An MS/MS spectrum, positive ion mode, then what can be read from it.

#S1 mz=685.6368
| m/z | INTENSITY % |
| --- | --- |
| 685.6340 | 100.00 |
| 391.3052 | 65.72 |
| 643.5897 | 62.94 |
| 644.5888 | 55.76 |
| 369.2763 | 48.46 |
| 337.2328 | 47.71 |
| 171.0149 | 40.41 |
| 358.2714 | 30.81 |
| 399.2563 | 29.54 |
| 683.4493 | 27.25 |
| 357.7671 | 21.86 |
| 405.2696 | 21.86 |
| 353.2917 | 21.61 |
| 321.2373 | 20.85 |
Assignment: Mass differences fit C3H6 to 643.5897. RT = 6.4 min

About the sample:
MS platform: maXis
Run type: blank
Method: C18 reverse phase, ESI positive, maXis
Project: Shiseido skin samples
Keywords: skin, beauty products
